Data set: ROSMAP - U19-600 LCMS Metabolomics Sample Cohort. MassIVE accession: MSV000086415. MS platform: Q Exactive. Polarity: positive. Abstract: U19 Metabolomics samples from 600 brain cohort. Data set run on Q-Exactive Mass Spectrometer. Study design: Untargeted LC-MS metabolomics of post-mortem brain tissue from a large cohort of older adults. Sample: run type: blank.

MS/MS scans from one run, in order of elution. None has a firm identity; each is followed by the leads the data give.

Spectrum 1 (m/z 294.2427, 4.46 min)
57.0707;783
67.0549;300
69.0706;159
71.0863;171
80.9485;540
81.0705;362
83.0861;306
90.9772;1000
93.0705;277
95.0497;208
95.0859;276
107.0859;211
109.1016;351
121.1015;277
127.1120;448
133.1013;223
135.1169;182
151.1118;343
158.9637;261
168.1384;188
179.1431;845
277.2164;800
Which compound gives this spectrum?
Ion formula C18H32NO2+; adduct and structure open. A better scan would help confirm this. (p = 0.98).
Assigned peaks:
m/z 277.2164 C18H29O2+ loss of NH3
m/z 179.1431 C12H19O+ loss of C6H13NO
m/z 168.1384 C10H18NO+ loss of C8H14O
m/z 151.1118 C10H15O+ loss of C8H17NO
m/z 135.1169 C10H15+ loss of C8H17NO2
m/z 133.1013 C10H13+ loss of C8H19NO2
m/z 127.1120 C8H15O+ loss of C10H17NO
m/z 121.1015 C9H13+ loss of C9H19NO2
m/z 109.1016 C8H13+ loss of C10H19NO2
m/z 107.0859 C8H11+ loss of C10H21NO2
m/z 95.0859 C7H11+ loss of C11H21NO2
m/z 95.0497 C6H7O+ loss of C12H25NO
m/z 93.0705 C7H9+
m/z 83.0861 C6H11+
m/z 81.0705 C6H9+
m/z 71.0863 C5H11+
m/z 69.0706 C5H9+
m/z 67.0549 C5H7+
m/z 57.0707 C4H9+

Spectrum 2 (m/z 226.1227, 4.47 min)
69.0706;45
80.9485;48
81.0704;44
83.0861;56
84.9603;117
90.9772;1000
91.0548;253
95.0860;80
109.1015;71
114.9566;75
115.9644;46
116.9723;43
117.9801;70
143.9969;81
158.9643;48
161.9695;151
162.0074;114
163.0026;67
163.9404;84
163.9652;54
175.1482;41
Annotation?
Ion formula C15H16NO+; adduct and structure open. A better scan would help confirm this. Some main peaks are unassigned, so the spectrum may be mixed.

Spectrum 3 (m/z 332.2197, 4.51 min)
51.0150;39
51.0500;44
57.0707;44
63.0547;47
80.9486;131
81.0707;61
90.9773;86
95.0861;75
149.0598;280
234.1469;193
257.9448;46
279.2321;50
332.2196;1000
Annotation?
Ion formula probably C18H31NNaO3+. A better scan would help confirm this. (p = 0.76).
Assigned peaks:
m/z 332.2196 C18H31NNaO3+ (precursor)
m/z 279.2321 C18H31O2+ loss of NNaO
m/z 234.1469 C12H21NNaO2+ loss of C6H10O
m/z 149.0598 C9H9O2+ loss of C9H22NNaO
m/z 95.0861 C7H11+
m/z 81.0707 C6H9+
m/z 57.0707 C4H9+
